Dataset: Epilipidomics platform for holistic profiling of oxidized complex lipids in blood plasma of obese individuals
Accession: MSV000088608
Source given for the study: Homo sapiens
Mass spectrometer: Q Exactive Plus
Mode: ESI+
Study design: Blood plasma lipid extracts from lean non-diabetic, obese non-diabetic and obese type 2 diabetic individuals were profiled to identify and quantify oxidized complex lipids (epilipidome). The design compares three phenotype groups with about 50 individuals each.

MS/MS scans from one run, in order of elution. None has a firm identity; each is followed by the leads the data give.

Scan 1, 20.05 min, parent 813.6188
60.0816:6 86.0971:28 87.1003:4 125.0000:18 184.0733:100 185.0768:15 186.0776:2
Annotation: Low-mass fragments fit 86.0971 C5H12N+, 60.0816 C3H10N+.

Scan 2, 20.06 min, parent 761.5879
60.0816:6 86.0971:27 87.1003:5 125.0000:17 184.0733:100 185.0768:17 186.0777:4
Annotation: Low-mass fragments fit 86.0971 C5H12N+, 60.0816 C3H10N+.

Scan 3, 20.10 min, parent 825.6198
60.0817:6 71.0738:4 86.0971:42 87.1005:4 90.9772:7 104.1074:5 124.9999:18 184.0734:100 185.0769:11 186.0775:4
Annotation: Best ion formula, uncertain: C47H87NO8P+.

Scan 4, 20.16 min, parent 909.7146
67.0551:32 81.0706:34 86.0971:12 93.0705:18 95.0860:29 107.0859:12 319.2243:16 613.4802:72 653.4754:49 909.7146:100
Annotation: Low-mass fragments fit 107.0859 C8H11+, 95.0860 C7H11+, 93.0705 C7H9+, 86.0971 C5H12N+, 81.0706 C6H9+, 67.0551 C5H7+.

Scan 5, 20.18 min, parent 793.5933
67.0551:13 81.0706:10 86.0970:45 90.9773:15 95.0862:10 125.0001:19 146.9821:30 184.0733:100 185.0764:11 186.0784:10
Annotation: Low-mass fragments fit 95.0862 C7H11+, 86.0970 C5H12N+, 81.0706 C6H9+, 67.0551 C5H7+.

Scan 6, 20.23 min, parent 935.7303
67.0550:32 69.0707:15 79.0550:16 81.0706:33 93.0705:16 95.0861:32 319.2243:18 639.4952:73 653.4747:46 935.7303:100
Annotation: Low-mass fragments fit 95.0861 C7H11+, 93.0705 C7H9+, 81.0706 C6H9+, 79.0550 C6H7+, 69.0707 C5H9+, 67.0550 C5H7+.

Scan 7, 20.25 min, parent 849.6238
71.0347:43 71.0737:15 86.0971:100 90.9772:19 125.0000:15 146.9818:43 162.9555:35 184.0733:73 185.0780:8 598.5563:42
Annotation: Low-mass fragments fit 86.0971 C5H12N+.

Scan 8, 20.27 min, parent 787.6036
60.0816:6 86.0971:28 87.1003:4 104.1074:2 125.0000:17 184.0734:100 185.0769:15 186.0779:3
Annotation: Best ion formula, uncertain: C44H85NO8P+. What was isolated is the M+1 isotope of that ion.

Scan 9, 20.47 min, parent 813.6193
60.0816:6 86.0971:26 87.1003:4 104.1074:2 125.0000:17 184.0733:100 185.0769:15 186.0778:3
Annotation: Low-mass fragments fit 86.0971 C5H12N+, 60.0816 C3H10N+.

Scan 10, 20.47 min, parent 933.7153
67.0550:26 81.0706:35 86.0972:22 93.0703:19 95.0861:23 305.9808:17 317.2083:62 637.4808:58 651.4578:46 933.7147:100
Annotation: Low-mass fragments fit 95.0861 C7H11+, 93.0703 C7H9+, 86.0972 C5H12N+, 81.0706 C6H9+, 67.0550 C5H7+.

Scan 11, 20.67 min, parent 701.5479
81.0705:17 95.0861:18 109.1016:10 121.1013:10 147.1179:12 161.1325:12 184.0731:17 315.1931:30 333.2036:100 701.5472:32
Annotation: Best ion formula, uncertain: C45H74NaO4+.

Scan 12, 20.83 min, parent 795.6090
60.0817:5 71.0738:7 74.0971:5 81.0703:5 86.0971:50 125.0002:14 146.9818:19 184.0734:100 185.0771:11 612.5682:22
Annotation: Low-mass fragments fit 86.0971 C5H12N+, 81.0703 C6H9+, 74.0971 C4H12N+.

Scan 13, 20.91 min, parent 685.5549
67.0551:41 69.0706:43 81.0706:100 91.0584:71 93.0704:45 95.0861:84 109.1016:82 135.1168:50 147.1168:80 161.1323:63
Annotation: Low-mass fragments fit 109.1016 C8H13+, 95.0861 C7H11+, 93.0704 C7H9+, 81.0706 C6H9+, 69.0706 C5H9+, 67.0551 C5H7+.

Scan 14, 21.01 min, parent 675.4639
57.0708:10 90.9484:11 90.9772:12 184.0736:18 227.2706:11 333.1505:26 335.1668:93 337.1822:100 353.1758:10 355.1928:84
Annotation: Unassigned.

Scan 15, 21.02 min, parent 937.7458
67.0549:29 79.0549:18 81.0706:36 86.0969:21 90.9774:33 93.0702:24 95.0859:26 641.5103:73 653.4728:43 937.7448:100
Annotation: Low-mass fragments fit 95.0859 C7H11+, 93.0702 C7H9+, 86.0969 C5H12N+, 81.0706 C6H9+, 79.0549 C6H7+, 67.0549 C5H7+.
